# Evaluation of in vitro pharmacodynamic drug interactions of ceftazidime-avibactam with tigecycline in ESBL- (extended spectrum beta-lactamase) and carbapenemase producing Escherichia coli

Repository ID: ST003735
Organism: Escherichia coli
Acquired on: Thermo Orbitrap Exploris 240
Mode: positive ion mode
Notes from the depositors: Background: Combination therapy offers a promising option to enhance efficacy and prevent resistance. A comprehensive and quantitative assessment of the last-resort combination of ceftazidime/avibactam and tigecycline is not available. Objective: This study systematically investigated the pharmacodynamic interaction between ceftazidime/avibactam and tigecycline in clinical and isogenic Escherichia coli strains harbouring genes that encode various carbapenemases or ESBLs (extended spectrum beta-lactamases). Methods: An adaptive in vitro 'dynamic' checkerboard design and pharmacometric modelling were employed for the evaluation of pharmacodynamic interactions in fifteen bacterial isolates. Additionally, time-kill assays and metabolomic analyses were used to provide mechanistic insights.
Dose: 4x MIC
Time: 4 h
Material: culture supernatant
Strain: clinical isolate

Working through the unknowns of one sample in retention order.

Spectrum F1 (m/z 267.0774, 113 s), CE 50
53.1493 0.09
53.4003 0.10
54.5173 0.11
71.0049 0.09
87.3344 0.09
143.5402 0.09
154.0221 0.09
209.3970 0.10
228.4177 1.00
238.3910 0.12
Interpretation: Best ion formula, uncertain: C10H16N2NaO3S+. Another ion of the same compound would help confirm this. Much of the strong signal is not assigned to this ion.

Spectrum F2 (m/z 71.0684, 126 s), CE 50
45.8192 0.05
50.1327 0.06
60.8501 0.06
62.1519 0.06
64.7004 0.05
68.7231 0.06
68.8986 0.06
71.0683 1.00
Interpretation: Ion formula C4H8N+; adduct and structure open. The selected precursor is its M+1 isotope peak.

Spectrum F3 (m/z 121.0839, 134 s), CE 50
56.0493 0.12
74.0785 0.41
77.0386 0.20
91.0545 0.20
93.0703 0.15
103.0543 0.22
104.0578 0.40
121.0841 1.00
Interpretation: Ion formula C8H10N+; adduct and structure open. The selected precursor is its M+1 isotope peak. Estimated probability 0.98. The spectrum may be mixed.

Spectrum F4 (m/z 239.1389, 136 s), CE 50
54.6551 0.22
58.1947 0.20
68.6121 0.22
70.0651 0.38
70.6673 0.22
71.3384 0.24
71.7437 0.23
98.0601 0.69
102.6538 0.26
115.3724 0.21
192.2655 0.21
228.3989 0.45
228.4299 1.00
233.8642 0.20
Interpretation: Best ion formula, uncertain: C12H19N2O3+. Much of the strong signal is not assigned to this ion.

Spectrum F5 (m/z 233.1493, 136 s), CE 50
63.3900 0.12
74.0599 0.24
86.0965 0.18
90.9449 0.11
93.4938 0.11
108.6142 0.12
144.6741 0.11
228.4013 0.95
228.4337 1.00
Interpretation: Ion formula C10H21N2O4+; adduct and structure open. Much of the strong signal is not assigned to this ion.

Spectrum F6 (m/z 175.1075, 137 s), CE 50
84.0807 1.00 (C5H10N+ (C2H5NO3 lost))
112.0755 0.89 (C6H10NO+ (CH5NO2 lost))
120.8969 0.43
160.8073 0.50
Interpretation: C7H15N2O3+; most likely C7H14N2O3 as [M+H]+. No structure assigned. Class: Carboxylic acids and derivatives. Estimated probability 0.88.
Chance of each structure for C7H14N2O3 [M+H]+: N-epsilon-Formyl-L-lysine, NC(CCCCNC=O)C(=O)O: 28% | none of these: 72%

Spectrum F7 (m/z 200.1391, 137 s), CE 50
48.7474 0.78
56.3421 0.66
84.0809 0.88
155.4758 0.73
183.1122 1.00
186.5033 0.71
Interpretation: Ion formula C9H18N3O2+; adduct and structure open. Much of the strong signal is not assigned to this ion.

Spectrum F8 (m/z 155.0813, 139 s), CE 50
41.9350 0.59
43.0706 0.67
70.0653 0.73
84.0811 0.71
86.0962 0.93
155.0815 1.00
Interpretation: Ion formula C7H11N2O2+; adduct and structure open. This scan alone may not settle the call.

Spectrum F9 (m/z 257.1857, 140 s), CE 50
70.0650 0.35 (C4H8N+)
85.0844 0.08
98.0600 0.65 (C5H8NO+)
98.0965 1.00 (C6H12N+)
126.0554 0.12 (C6H8NO2+)
Interpretation: Best ion formula, uncertain: C13H25N2O3+. Estimated probability 0.83. The spectrum may be mixed.

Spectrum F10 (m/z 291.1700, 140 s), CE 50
77.2132 0.08
98.0601 0.09 (C5H8NO+)
98.0963 1.00 (C6H12N+)
111.7972 0.09
190.7053 0.09
228.4171 0.64
280.8900 0.08
281.3748 0.10
Interpretation: C16H23N2O3+; most likely C16H22N2O3 as [M+H]+. No structure assigned. Estimated probability 0.75.
Chance of each structure for C16H22N2O3 [M+H]+: ethyl piperidinoacetylaminobenzoate, CCOC(=O)c1ccc(NC(=O)CN2CCCCC2)cc1: 30% | none of these: 70%

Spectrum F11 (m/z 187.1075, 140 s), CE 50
65.2348 0.26
70.0651 1.00 (C4H8N+)
Interpretation: Ion formula C8H15N2O3+; adduct and structure open. This scan alone may not settle the call. Estimated probability 0.98.

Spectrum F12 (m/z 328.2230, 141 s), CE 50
50.8357 0.08
52.6666 0.09
55.7328 0.08
64.6855 0.08
70.0650 1.00 (C4H8N+)
76.6076 0.08
81.6803 0.08
103.4760 0.09
169.1341 0.20 (C9H17N2O+)
228.3985 0.15
228.4284 0.35
Interpretation: Best ion formula, uncertain: C16H30N3O4+. Estimated probability 0.74.

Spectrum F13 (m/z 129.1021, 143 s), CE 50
42.7154 0.12
43.0466 0.15
59.4278 0.13
63.5381 0.14
84.0444 0.49 (C4H6NO+ (C2H7N lost))
84.0805 1.00 (C5H10N+ (CH3NO lost))
101.7970 0.14
Interpretation: C6H13N2O+; most likely C6H12N2O as [M+H]+. No structure assigned. Class: Carboxylic acids and derivatives. Estimated probability 0.76.
Chance of each structure for C6H12N2O [M+H]+: NC1CCCCNC1=O: 13% | none of these: 87%

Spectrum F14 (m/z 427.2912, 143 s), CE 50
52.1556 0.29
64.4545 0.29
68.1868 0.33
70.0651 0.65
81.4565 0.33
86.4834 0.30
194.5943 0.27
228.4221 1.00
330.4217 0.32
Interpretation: Ion formula C21H39N4O5+; adduct and structure open. This scan alone may not settle the call. Much of the strong signal is not assigned to this ion.

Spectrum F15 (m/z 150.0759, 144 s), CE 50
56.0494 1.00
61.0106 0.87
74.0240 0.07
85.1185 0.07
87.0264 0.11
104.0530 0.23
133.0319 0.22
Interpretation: C5H12NO4+; most likely C5H11NO4 as [M+H]+. No structure assigned. Much of the strong signal is not assigned to this ion. The spectrum may be mixed.

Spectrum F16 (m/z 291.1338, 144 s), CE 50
50.7965 0.08
70.0652 0.11 (C4H8N+)
75.6115 0.10
98.0601 0.11 (C5H8NO+)
98.0964 1.00 (C6H12N+)
100.2546 0.09
121.1828 0.10
151.3913 0.09
228.3986 0.14
228.4302 0.25
246.3724 0.08
Interpretation: C15H19N2O4+; most likely C15H18N2O4 as [M+H]+. No structure assigned. Estimated probability 0.88. The spectrum may be mixed.

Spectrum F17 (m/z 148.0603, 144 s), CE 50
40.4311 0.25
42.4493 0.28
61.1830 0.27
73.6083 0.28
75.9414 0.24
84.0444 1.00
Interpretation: Ion formula C5H10NO4+; adduct and structure open. This scan alone may not settle the call. Much of the strong signal is not assigned to this ion. The spectrum may be mixed.

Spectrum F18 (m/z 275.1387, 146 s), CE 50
70.0651 1.00 (C4H8N+)
98.0966 0.20 (C6H12N+)
132.0808 0.17 (C9H10N+)
149.9042 0.08
150.0820 0.11
Interpretation: Best ion formula, uncertain: C15H19N2O3+. Estimated probability 0.85.

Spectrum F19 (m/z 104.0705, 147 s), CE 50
56.0494 1.00 (C3H6N+ (CH4O2 lost))
58.0652 0.12 (C3H8N+ (CH2O2 lost))
60.0808 0.04 (C3H10N+ (CO2 lost))
61.0105 0.67
74.0597 0.04 (C3H8NO+ (CH2O lost))
104.0704 0.06 (precursor)
Interpretation: C4H10NO2+; most likely C4H9NO2 as [M+H]+. No structure assigned. Estimated probability 0.86.
Chance of each structure for C4H9NO2 [M+H]+: (3-aminooxetan-3-yl)methanol, NC1(CO)COC1: 11% | none of these: 89%

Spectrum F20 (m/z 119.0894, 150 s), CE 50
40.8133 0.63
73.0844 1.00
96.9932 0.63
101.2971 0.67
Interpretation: Best ion formula, uncertain: C5H12NO2+. The selected precursor is its M+1 isotope peak.

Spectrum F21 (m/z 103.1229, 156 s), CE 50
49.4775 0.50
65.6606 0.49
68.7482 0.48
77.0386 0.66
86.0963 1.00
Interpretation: [M+H]+ of C5H14N2, probably Cadaverine, NCCCCCN. The spectrum may be mixed.

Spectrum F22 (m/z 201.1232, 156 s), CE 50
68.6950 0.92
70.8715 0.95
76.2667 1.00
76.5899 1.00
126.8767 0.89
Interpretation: Ion formula C9H17N2O3+; adduct and structure open. This scan alone may not settle the call. Much of the strong signal is not assigned to this ion.

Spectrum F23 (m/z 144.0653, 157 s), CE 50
55.0542 0.16 (C4H7+ (C2H3NO3 lost))
70.0650 0.46 (C4H8N+ (C2H2O3 lost))
92.0288 0.08
98.0602 0.62 (C5H8NO+ (CH2O2 lost))
98.0963 1.00
141.8437 0.07
144.0668 0.08 (precursor)
Interpretation: C6H10NO3+; most likely C6H9NO3 as [M+H]+. No structure assigned. Estimated probability 0.75.

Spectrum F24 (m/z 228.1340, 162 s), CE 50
69.0699 0.36 (C5H9+)
70.0652 0.44 (C4H8N+)
72.0808 0.57 (C4H10N+)
82.0652 0.29 (C5H8N+)
84.0810 0.96 (C5H10N+)
99.0553 0.49 (C4H7N2O+)
99.0920 0.51 (C5H11N2+)
112.0753 0.35 (C6H10NO+)
127.0868 0.48 (C6H11N2O+)
159.8971 0.30
180.8643 0.28
183.1111 0.33
183.1500 0.43
211.1448 1.00
Interpretation: Ion formula C10H18N3O3+; adduct and structure open. Another ion of the same compound would help confirm this. Estimated probability 0.97. The spectrum may be mixed.

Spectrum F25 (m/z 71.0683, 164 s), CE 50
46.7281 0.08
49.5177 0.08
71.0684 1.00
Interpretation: Ion formula C4H8N+; adduct and structure open. The selected precursor is its M+1 isotope peak.
